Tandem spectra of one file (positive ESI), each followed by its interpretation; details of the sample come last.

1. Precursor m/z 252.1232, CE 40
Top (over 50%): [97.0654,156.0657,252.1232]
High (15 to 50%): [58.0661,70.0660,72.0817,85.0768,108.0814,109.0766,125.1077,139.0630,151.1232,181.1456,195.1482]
Ion formula probably C13H18NO4+. This spectrum alone may not be enough to confirm it. Estimated probability 0.80. The spectrum may be mixed. Retention 907 s.
Fragment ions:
- m/z 58.0661 C3H8N+
- m/z 70.0660 C4H8N+
- m/z 72.0817 C4H10N+
- m/z 97.0654 C6H9O+
- m/z 108.0814 C7H10N+
- m/z 139.0630 C7H9NO2+•
- m/z 156.0657 C7H10NO3+
- m/z 252.1232 precursor

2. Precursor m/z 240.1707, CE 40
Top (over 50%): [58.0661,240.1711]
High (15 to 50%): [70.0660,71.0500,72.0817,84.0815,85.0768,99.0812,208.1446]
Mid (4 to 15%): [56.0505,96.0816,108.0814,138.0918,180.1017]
Ion formula probably C12H22N3O2+. Another ion of the same compound would help confirm this. Estimated probability 0.83. The spectrum may be mixed. Retention 907 s.
Fragment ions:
- m/z 56.0505 C3H6N+
- m/z 58.0661 C3H8N+
- m/z 70.0660 C4H8N+
- m/z 71.0500 C4H7O+
- m/z 72.0817 C4H10N+
- m/z 84.0815 C5H10N+
- m/z 85.0768 C4H9N2+
- m/z 96.0816 C6H10N+
- m/z 99.0812 C6H11O+
- m/z 108.0814 C7H10N+
- m/z 138.0918 C8H12NO+
- m/z 208.1446 C11H18N3O+
- m/z 240.1711 precursor

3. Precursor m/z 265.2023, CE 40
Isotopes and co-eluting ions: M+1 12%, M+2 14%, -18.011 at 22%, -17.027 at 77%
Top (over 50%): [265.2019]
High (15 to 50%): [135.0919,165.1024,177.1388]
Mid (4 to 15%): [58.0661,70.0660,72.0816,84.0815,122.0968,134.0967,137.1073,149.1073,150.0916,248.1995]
Small ions: 84.0815 C5H10N+, 72.0816 C4H10N+, 70.0660 C4H8N+. Formula: undetermined. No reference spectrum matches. Retention 909 s.

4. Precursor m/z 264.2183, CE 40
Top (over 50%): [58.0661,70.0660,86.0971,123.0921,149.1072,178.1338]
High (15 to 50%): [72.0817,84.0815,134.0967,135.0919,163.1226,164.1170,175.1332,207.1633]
Small ions: 123.0921 C7H11N2+, 86.0971 C5H12N+, 72.0817 C4H10N+. Formula: undetermined. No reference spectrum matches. The spectrum may be mixed. Retention 909 s.

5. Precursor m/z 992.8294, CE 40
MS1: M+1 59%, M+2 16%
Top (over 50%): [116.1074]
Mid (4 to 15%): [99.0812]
Small ions: 116.1074 C6H14NO+, 99.0812 C6H11O+. Formula: undetermined. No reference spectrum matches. Retention 909 s.

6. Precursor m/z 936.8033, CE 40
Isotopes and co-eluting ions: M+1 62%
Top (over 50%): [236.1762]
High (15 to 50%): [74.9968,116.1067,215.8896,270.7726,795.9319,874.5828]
Ion formula probably C60H106NO6+. Retention 909 s.

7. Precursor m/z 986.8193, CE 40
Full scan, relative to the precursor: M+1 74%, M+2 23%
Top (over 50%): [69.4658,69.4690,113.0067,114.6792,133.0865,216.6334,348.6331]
Ion formula probably C64H108NO6+. This scan alone may not settle the call. Much of the strong signal is not assigned to this ion. Retention 911 s.

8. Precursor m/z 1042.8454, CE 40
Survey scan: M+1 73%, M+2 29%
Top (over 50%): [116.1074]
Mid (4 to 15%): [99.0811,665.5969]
Small ions: 116.1074 C6H14NO+, 99.0811 C6H11O+. Formula: undetermined. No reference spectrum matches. Retention 911 s.

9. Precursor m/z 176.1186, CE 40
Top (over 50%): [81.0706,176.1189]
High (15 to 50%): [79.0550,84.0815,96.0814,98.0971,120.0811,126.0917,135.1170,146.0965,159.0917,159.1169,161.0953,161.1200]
Small ions: 135.1170 C10H15+, 96.0814 C6H10N+, 81.0706 C6H9+, 79.0550 C6H7+. Formula: undetermined. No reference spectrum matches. The spectrum may be mixed. Retention 911 s.

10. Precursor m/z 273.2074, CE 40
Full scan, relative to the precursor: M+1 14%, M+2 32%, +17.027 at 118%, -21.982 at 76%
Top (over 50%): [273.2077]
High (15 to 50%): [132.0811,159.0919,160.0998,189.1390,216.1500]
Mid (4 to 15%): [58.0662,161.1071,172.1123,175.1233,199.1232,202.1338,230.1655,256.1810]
Losses from the precursor: NH3 to 256.1810. Small ions: 132.0811 C9H10N+. Formula: undetermined. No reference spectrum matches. Retention 911 s.

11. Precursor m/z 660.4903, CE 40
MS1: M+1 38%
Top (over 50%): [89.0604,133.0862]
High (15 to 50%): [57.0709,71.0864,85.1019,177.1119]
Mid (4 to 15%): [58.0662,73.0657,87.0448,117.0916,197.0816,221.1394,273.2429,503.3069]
[M+NH4]+ of C32H66O12; a weak lead is CCCCCCCCCCOCCOCCOCCOCCOCCOCCOCCOCCOCCOCCOCCO or something close to it. Estimated probability 0.60. Retention 911 s.
Possible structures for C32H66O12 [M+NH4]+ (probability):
- 0.60 CCCCCCCCCCOCCOCCOCCOCCOCCOCCOCCOCCOCCOCCOCCO
- 0.40 none of these
Fragment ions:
- m/z 57.0709 C4H9+
- m/z 71.0864 C5H11+
- m/z 73.0657 C4H9O+
- m/z 85.1019 C6H13+
- m/z 87.0448 C4H7O2+
- m/z 89.0604 C4H9O2+
- m/z 117.0916 C6H13O2+
- m/z 133.0862 C6H13O3+
- m/z 197.0816 C10H13O4+
- m/z 221.1394 C10H21O5+
- m/z 273.2429 C16H33O3+

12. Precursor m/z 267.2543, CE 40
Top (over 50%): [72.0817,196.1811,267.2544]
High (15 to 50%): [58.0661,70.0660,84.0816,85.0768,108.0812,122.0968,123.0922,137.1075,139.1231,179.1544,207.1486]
Small ions: 137.1075 C8H13N2+, 123.0922 C7H11N2+, 108.0812 C7H10N+, 85.0768 C4H9N2+, 84.0816 C5H10N+, 72.0817 C4H10N+, 70.0660 C4H8N+. Formula: undetermined. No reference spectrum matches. The spectrum may be mixed. Retention 911 s.

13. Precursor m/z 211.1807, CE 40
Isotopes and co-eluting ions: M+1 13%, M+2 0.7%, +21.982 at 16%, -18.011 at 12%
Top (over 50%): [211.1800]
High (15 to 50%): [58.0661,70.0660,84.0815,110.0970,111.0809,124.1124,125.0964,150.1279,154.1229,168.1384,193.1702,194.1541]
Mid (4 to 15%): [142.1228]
Losses from the precursor: NH3 to 194.1541, H2O to 193.1702. Small ions: 125.0964 C8H13O+, 124.1124 C8H14N+, 111.0809 C7H11O+, 110.0970 C7H12N+, 84.0815 C5H10N+, 70.0660 C4H8N+. Formula: undetermined. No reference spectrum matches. Retention 912 s.

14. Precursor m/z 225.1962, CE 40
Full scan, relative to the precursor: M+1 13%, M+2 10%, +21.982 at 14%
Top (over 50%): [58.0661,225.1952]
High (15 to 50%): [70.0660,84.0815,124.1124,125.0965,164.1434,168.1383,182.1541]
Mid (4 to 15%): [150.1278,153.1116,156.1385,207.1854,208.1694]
Losses from the precursor: NH3 to 208.1694, H2O to 207.1854. Small ions: 125.0965 C8H13O+, 124.1124 C8H14N+, 84.0815 C5H10N+, 70.0660 C4H8N+. Formula: undetermined. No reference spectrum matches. Retention 912 s.

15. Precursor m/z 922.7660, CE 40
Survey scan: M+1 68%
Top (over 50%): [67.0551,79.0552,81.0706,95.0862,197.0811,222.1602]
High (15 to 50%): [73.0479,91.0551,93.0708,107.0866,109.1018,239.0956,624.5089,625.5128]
Small ions: 109.1018 C8H13+, 107.0866 C8H11+, 95.0862 C7H11+, 93.0708 C7H9+, 91.0551 C7H7+, 81.0706 C6H9+, 79.0552 C6H7+, 67.0551 C5H7+. Formula: undetermined. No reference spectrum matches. Retention 912 s.

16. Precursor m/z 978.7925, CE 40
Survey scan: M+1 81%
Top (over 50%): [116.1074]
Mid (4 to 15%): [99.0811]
Ion formula probably C65H104NO5+. Another ion of the same compound would help confirm this. Estimated probability 0.78. Retention 912 s.
Fragment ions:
- m/z 99.0811 C6H11O+
- m/z 116.1074 C6H14NO+

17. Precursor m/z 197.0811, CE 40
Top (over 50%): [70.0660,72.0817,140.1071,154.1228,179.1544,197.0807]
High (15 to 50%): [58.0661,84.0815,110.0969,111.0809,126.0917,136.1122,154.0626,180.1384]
Losses from the precursor: C3H2O3 to 111.0809. Small ions: 111.0809 C7H11O+. Formula: undetermined. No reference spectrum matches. The spectrum may be mixed. Retention 913 s.

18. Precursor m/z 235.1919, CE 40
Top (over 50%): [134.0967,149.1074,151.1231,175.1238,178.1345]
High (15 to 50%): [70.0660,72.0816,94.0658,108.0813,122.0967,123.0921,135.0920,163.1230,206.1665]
Small ions: 123.0921 C7H11N2+, 108.0813 C7H10N+, 94.0658 C6H8N+, 72.0816 C4H10N+, 70.0660 C4H8N+. Formula: undetermined. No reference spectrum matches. The spectrum may be mixed. Retention 913 s.

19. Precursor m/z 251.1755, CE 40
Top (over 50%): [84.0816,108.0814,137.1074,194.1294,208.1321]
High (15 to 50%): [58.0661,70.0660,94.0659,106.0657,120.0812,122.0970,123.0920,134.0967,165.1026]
Ion formula probably C14H23N2O2+. This spectrum alone may not be enough to confirm it. Estimated probability 0.75. The spectrum may be mixed. Retention 913 s.
Fragment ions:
- m/z 58.0661 C3H8N+
- m/z 70.0660 C4H8N+
- m/z 84.0816 C5H10N+
- m/z 94.0659 C6H8N+
- m/z 106.0657 C7H8N+
- m/z 108.0814 C7H10N+
- m/z 123.0920 C7H11N2+
- m/z 137.1074 C8H13N2+
- m/z 165.1026 C9H13N2O+

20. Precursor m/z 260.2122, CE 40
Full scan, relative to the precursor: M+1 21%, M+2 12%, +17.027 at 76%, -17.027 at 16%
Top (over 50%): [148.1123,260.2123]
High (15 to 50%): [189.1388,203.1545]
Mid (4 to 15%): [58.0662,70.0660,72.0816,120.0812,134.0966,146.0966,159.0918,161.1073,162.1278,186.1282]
Small ions: 72.0816 C4H10N+, 70.0660 C4H8N+. Formula: undetermined. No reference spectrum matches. Retention 913 s.

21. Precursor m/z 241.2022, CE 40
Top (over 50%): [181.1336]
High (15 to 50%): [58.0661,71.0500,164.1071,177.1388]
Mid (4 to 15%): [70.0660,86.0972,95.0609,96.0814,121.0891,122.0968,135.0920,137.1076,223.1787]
Small ions: 137.1076 C8H13N2+, 96.0814 C6H10N+, 95.0609 C5H7N2+, 86.0972 C5H12N+, 70.0660 C4H8N+. Formula: undetermined. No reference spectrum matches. The spectrum may be mixed. Retention 913 s.

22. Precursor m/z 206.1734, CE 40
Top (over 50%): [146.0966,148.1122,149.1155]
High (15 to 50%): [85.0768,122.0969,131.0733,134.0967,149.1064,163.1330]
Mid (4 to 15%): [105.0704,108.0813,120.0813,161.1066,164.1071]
Formula: undetermined. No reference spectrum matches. The spectrum may be mixed. Retention 913 s.

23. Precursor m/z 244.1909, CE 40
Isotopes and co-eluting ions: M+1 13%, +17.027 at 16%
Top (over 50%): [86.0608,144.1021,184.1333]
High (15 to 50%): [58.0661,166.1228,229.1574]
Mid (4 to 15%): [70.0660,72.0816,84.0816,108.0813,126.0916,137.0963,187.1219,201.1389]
Small ions: 86.0608 C4H8NO+, 84.0816 C5H10N+, 72.0816 C4H10N+, 70.0660 C4H8N+. Formula: undetermined. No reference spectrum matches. Retention 914 s.

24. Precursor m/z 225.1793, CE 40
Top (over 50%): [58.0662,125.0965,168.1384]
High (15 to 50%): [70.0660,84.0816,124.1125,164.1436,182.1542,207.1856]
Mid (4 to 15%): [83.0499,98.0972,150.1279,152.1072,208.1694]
Formula: undetermined. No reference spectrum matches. The spectrum may be mixed. Retention 917 s.

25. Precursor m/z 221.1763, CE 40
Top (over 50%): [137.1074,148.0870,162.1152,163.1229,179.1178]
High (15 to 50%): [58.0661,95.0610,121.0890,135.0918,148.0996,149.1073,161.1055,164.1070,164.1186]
Ion formula C12H21N4+; adduct and structure open. Another ion of the same compound would help confirm this. Estimated probability 0.97. The spectrum may be mixed. Retention 918 s.
Fragment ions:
- m/z 58.0661 C3H8N+
- m/z 95.0610 C5H7N2+
- m/z 121.0890 C8H11N+•
- m/z 137.1074 C8H13N2+
- m/z 148.0870 C8H10N3+
- m/z 148.0996 C9H12N2+•
- m/z 149.1073 C9H13N2+
- m/z 162.1152 C10H14N2+•
- m/z 163.1229 C10H15N2+
- m/z 164.1070 C8H12N4+•
- m/z 164.1186 C9H14N3+

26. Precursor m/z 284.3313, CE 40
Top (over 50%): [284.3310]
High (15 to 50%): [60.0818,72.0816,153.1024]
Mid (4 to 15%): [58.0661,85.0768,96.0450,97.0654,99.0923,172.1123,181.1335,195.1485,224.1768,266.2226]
Small ions: 72.0816 C4H10N+. Formula: undetermined. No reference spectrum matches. The spectrum may be mixed. Retention 918 s.

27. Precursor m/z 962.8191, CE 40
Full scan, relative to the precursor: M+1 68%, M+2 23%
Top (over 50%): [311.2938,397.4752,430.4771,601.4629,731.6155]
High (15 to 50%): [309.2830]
Ion formula probably C62H108NO6+. Much of the strong signal is not assigned to this ion. Retention 918 s.

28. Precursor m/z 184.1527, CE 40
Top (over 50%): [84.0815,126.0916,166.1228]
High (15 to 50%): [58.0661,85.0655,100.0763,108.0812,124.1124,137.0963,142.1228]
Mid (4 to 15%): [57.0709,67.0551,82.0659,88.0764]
Ion formula probably C10H19N2O+. The selected precursor is its M+1 isotope peak. Estimated probability 0.78. The spectrum may be mixed. Retention 918 s.

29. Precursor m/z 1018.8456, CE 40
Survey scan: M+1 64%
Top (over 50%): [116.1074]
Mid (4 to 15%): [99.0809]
Small ions: 116.1074 C6H14NO+, 99.0809 C6H11O+. Formula: undetermined. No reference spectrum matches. Retention 918 s.

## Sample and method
Species: Mus musculus
Acquired on: Thermo Q Exactive Plus Orbitrap
Sample: material: heart; genotype: cardiomyocyte-specific Fgf21 knockout (aMHC-Cre); time: 8 weeks post-surgery; method: positive ion mode, reversed phase C18; treatment: transverse aortic constriction; sample source: Heart
Data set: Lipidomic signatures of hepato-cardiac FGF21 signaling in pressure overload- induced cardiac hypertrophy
